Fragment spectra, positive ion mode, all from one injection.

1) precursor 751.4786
(64.952 : 1)
(107.085 : 2) (C8H11+)
(138.159 : 1)
(152.846 : 1)
(287.146 : 2)
(345.186 : 3)
(360.217 : 1)
(403.229 : 2)
(491.587 : 1)
(612.943 : 1)
(626.605 : 1)
(679.456 : 16) (C41H64N2O4P+ loss of C3H4O2)
(680.462 : 4)
(751.479 : 100) (C44H68N2O6P+ precursor)
-> Composition C44H68N2O6P+; not identified further. This scan alone may not settle the call. Confidence 0.92. RT = 541 s

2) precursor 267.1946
(81.070 : 6) (C6H9+)
(95.085 : 7) (C7H11+)
(207.174 : 5) (C14H23O+ loss of C2H4O2)
(221.190 : 13) (C15H25O+ loss of CH2O2)
(224.083 : 24)
(224.118 : 7)
(225.095 : 8)
(225.127 : 87)
(225.184 : 50) (C14H25O2+ loss of C2H2O)
(239.142 : 6)
(239.200 : 10) (C15H27O2+ loss of CO)
(249.129 : 7)
(249.184 : 44) (C16H25O2+ loss of H2O)
(267.195 : 100) (C16H27O3+ precursor)
-> Composition C16H27O3+; not identified further. Confidence 0.97. RT = 529 s

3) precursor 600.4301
(71.909 : 6)
(101.059 : 100) (C5H9O2+)
(127.125 : 6)
(138.975 : 9)
(138.985 : 6)
(161.190 : 7)
(229.141 : 12)
(289.008 : 6)
(307.735 : 6)
(337.767 : 6)
(337.897 : 6)
(348.116 : 9)
(389.659 : 7)
(472.783 : 6)
-> C29H62NO11+; most likely C29H58O11 as [M+NH4]+. No structure assigned. This scan alone may not settle the call. Confidence 0.78. RT = 536 s

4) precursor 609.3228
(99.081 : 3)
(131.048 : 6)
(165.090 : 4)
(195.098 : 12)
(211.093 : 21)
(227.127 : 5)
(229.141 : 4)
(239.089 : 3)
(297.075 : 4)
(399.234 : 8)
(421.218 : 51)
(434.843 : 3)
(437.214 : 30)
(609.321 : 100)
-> Fragments with one fitting formula: 131.048 C9H7O+, 99.081 C6H11O+. Formula: undetermined. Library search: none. RT = 534 s

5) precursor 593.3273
(95.085 : 3) (C7H11+)
(109.100 : 5) (C8H13+)
(137.096 : 4) (C9H13O+)
(155.107 : 3) (C9H15O2+)
(193.084 : 4) (C9H14NaO3+)
(195.098 : 14) (C9H16NaO3+)
(211.092 : 4)
(229.139 : 10) (C10H22NaO4+)
(383.241 : 5) (C21H35O6+)
(387.177 : 4) (C20H28NaO6+)
(405.223 : 25) (C21H34NaO6+)
(421.217 : 35) (C21H34NaO7+)
(441.724 : 2)
(593.327 : 100) (C30H50NaO10+ precursor)
-> Best ion formula, uncertain: C30H50NaO10+. RT = 560 s

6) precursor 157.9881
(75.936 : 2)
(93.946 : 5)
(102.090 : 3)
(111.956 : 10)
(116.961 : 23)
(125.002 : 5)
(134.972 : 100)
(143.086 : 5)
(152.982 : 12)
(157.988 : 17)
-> Likely inorganic or metal-containing ion. Confidence 0.80. RT = 534 s

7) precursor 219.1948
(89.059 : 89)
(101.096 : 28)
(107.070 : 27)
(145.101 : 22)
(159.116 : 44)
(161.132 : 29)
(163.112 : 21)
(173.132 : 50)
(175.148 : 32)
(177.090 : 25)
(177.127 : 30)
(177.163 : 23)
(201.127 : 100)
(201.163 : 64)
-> Composition C12H27O3+; not identified further. This scan alone may not settle the call. RT = 535 s

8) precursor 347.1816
(95.085 : 2) (C7H11+)
(107.085 : 2) (C8H11+)
(109.101 : 3) (C8H13+)
(121.101 : 2) (C9H13+)
(145.101 : 2) (C11H13+)
(149.132 : 2) (C11H17+)
(204.999 : 2)
(265.108 : 2)
(273.184 : 2) (C18H25O2+ loss of H3NaO3)
(287.200 : 3)
(329.209 : 5)
(329.246 : 4)
(342.060 : 2)
(347.181 : 100) (C18H28NaO5+ precursor)
-> Best ion formula, uncertain: C18H28NaO5+. This scan alone may not settle the call. Confidence 0.68. RT = 560 s.
Ranked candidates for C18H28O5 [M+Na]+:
Hymeglusin, CC(=CC(=O)O)C=C(C)CC(C)CCCCC1OC(=O)C1CO: 22%
none of these: 78%

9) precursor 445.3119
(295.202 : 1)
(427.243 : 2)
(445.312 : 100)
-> Composition C22H46NaO7+; not identified further. This ion alone may not settle the call. RT = 553 s

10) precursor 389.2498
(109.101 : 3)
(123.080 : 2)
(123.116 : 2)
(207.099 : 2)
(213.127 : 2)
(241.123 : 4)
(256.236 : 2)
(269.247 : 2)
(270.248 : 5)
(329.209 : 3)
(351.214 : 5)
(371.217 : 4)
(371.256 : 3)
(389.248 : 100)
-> Best ion formula, uncertain: C18H38NaO7+. This ion alone may not settle the call. RT = 537 s

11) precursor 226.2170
(144.138 : 39) (C8H18NO+ loss of C6H10)
(226.216 : 100) (C14H28NO+ precursor)
-> C14H28NO+; most likely C14H27NO as [M+H]+. No structure assigned. Confidence 0.87. RT = 543 s

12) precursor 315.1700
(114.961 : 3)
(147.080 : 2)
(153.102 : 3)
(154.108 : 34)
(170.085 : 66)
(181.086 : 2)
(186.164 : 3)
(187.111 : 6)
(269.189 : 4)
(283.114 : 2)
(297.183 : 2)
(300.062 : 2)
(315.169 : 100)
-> Fragments with one fitting formula: 154.108 C6H12N5+, 153.102 C8H13N2O+. Formula: undetermined. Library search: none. RT = 559 s

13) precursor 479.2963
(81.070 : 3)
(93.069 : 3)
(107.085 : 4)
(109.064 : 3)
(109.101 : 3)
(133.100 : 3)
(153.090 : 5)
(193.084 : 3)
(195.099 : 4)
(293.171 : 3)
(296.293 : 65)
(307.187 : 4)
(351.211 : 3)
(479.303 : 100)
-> Fragments with one fitting formula: 133.100 C10H13+, 109.101 C8H13+, 109.064 C7H9O+, 107.085 C8H11+. Formula: undetermined. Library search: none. RT = 550 s

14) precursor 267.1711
(95.085 : 5) (C7H11+)
(98.984 : 100) (H4O4P+)
(109.100 : 4) (C8H13+)
(116.994 : 10)
(123.116 : 3)
(137.095 : 3)
(147.116 : 3)
(155.046 : 4) (C4H12O4P+)
(189.163 : 3)
(225.127 : 7)
(231.173 : 5)
(239.105 : 4)
(249.184 : 17)
(267.175 : 37)
-> Likely Tributyl phosphate, CCCCOP(=O)(OCCCC)OCCCC (C12H27O4P, [M+H]+). Confidence 0.81. RT = 552 s.
Ranked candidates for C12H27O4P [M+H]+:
Tributyl phosphate, CCCCOP(=O)(OCCCC)OCCCC: 81%
none of these: 19%

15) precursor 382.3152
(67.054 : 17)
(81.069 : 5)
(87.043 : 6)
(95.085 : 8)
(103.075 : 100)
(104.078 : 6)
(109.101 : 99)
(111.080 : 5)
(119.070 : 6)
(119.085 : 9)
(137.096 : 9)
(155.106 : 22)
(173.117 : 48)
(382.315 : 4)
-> Fragments with one fitting formula: 173.117 C9H17O3+, 155.106 C9H15O2+, 137.096 C9H13O+, 119.085 C9H11+, 119.070 C5H11O3+, 111.080 C7H11O+, 109.101 C8H13+, 103.075 C5H11O2+, 95.085 C7H11+, 87.043 C4H7O2+, 67.054 C5H7+. Formula: undetermined. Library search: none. RT = 532 s

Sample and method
Source given for the study: environmental samples
Mass spectrometer: LTQ Orbitrap Elite
Study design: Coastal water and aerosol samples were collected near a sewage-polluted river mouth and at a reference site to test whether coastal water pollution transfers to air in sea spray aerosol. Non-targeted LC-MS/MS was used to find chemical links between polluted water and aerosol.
Sample metadata: material: sea spray aerosol on filter
Data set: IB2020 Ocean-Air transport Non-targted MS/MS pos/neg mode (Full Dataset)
